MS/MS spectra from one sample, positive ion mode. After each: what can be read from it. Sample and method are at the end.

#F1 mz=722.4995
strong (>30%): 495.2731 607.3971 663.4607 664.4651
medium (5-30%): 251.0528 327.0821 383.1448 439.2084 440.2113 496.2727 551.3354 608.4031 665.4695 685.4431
Tentative formulas, best first: C44H68NO7+ 0.14. tR 9.9 min.

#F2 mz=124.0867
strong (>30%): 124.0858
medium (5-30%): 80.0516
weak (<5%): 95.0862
Composition C6H10N3+; not identified further. A better scan would help confirm this. tR 9.5 min.

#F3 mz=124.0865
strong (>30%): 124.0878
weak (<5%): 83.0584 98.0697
Composition C6H10N3+; not identified further. A better scan would help confirm this. tR 9.4 min.

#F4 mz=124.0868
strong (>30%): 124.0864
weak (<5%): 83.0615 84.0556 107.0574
Composition C6H10N3+; not identified further. A better scan would help confirm this. tR 8.8 min.

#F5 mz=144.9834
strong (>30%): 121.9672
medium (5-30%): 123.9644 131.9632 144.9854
Best ion formula, uncertain: C5H2N2NaS+. The call may need more than this one scan. Much of the strong signal is not assigned to this ion. tR 10.0 min.

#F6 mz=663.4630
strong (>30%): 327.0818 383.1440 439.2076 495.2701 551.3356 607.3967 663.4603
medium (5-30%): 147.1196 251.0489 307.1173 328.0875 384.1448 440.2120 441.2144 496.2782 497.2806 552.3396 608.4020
Tentative formulas, best first: C35H68O9P+ 0.13. Neutral losses: C4H8 to 607.3967. tR 9.9 min.

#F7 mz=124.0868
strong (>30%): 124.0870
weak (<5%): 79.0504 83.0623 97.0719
Composition C6H10N3+; not identified further. tR 8.9 min.

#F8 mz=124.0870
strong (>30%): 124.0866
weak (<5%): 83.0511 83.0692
Composition C6H10N3+; not identified further. A better scan would help confirm this. tR 9.2 min.

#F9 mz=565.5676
strong (>30%): 282.2811 299.3073 [C18H39N2O+] 310.3112 [C20H40NO+] 327.3378 [C20H43N2O+] 565.5670
medium (5-30%): 281.2951 [C18H37N2+] 283.2818 300.3115 309.3270 [C20H41N2+] 311.3145 328.3401
Likely N-[2-(hexadecanoylamino)ethyl]octadecanamide, CCCCCCCCCCCCCCCCCC(=O)NCCNC(=O)CCCCCCCCCCCCCCC or a close isomer (C36H72N2O2, [M+H]+). (p = 0.73). tR 9.5 min.
Chance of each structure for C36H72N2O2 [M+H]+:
N-[2-(hexadecanoylamino)ethyl]octadecanamide, CCCCCCCCCCCCCCCCCC(=O)NCCNC(=O)CCCCCCCCCCCCCCC: 0.73
none of these: 0.27

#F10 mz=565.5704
strong (>30%): 281.2959 [C18H37N2+] 282.2792 [C18H36NO+] 299.3076 310.3129 327.3387 [C20H43N2O+] 565.5690 [C36H73N2O2+ (precursor)]
medium (5-30%): 283.2833 300.3115 309.3282 [C20H41N2+] 311.3169 328.3445
Likely N-[2-(hexadecanoylamino)ethyl]octadecanamide, CCCCCCCCCCCCCCCCCC(=O)NCCNC(=O)CCCCCCCCCCCCCCC or a close isomer (C36H72N2O2, [M+H]+). (p = 0.72). tR 9.5 min.
Chance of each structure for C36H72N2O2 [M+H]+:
N-[2-(hexadecanoylamino)ethyl]octadecanamide, CCCCCCCCCCCCCCCCCC(=O)NCCNC(=O)CCCCCCCCCCCCCCC: 0.72
none of these: 0.28

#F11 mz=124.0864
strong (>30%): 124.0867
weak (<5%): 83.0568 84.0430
Composition C6H10N3+; not identified further. A better scan would help confirm this. tR 9.7 min.

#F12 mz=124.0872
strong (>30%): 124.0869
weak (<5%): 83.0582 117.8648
Composition C6H10N3+; not identified further. A better scan would help confirm this. tR 9.0 min.

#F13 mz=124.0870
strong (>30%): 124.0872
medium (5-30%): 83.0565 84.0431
Composition C6H10N3+; not identified further. A better scan would help confirm this. tR 9.8 min.

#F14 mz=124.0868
strong (>30%): 124.0868 [C6H10N3+ (precursor)]
medium (5-30%): 83.0604 [C4H7N2+]
weak (<5%): 84.0563 [C3H6N3+]
Composition C6H10N3+; not identified further. A better scan would help confirm this. (p = 0.98). tR 8.9 min.

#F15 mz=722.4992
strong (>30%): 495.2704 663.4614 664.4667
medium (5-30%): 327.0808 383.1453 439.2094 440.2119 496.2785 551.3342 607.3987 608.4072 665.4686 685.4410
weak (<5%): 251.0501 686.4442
Tentative formulas, best first: C44H68NO7+ 0.14. tR 9.9 min.

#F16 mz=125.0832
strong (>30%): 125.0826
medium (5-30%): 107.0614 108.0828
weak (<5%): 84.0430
Best ion formula, uncertain: C5H9N4+. A better scan would help confirm this. tR 10.0 min.

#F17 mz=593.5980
strong (>30%): 309.3291 310.3094 [C20H40NO+] 327.3378 [C20H43N2O+] 593.6005 [C38H77N2O2+ (precursor)]
medium (5-30%): 311.3134 328.3399
Tentatively CCCCCCCCCCCCCCCCCC(=O)NCCNC(=O)CCCCCCCCCCCCCCCCC or a related isomer (C38H76N2O2, [M+H]+). A better scan would help confirm this. (p = 0.61). tR 9.8 min.
Chance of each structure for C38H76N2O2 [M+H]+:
CCCCCCCCCCCCCCCCCC(=O)NCCNC(=O)CCCCCCCCCCCCCCCCC: 0.61
none of these: 0.39

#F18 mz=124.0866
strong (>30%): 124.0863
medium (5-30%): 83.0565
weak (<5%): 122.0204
Composition C6H10N3+; not identified further. A better scan would help confirm this. tR 8.7 min.

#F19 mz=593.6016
strong (>30%): 309.3267 [C20H41N2+] 310.3123 [C20H40NO+] 327.3383 [C20H43N2O+] 593.5999 [C38H77N2O2+ (precursor)]
medium (5-30%): 311.3130 328.3435
Likely CCCCCCCCCCCCCCCCCC(=O)NCCNC(=O)CCCCCCCCCCCCCCCCC or a close isomer (C38H76N2O2, [M+H]+). (p = 0.73). tR 9.8 min.
Chance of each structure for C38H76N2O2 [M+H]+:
CCCCCCCCCCCCCCCCCC(=O)NCCNC(=O)CCCCCCCCCCCCCCCCC: 0.73
none of these: 0.27

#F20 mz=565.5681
strong (>30%): 282.2812 299.3065 [C18H39N2O+] 310.3119 [C20H40NO+] 565.5662 [C36H73N2O2+ (precursor)]
medium (5-30%): 281.2954 [C18H37N2+] 283.2836 300.3113 309.3272 [C20H41N2+] 311.3182 327.3391 328.3433
Likely N-[2-(hexadecanoylamino)ethyl]octadecanamide, CCCCCCCCCCCCCCCCCC(=O)NCCNC(=O)CCCCCCCCCCCCCCC or a close isomer (C36H72N2O2, [M+H]+). (p = 0.73). tR 9.6 min.
Chance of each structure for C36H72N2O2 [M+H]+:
N-[2-(hexadecanoylamino)ethyl]octadecanamide, CCCCCCCCCCCCCCCCCC(=O)NCCNC(=O)CCCCCCCCCCCCCCC: 0.73
none of these: 0.27

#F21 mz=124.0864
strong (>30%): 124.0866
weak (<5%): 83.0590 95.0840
Composition C6H10N3+; not identified further. A better scan would help confirm this. tR 9.7 min.

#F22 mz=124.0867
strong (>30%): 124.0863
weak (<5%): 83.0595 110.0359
Composition C6H10N3+; not identified further. A better scan would help confirm this. tR 9.6 min.

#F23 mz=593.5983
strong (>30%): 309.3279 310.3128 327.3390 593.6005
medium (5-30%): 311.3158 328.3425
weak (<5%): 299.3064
Composition C38H77N2O2+; not identified further. A better scan would help confirm this. tR 9.7 min.

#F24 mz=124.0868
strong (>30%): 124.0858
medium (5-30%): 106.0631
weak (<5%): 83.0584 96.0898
Best ion formula, uncertain: C6H10N3+. tR 9.8 min.

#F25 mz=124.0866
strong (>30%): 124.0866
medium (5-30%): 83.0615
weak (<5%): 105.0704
Composition C6H10N3+; not identified further. A better scan would help confirm this. tR 9.7 min.

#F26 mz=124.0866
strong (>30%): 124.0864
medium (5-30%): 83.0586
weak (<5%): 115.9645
Composition C6H10N3+; not identified further. A better scan would help confirm this. tR 8.7 min.

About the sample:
Run details: blank injection
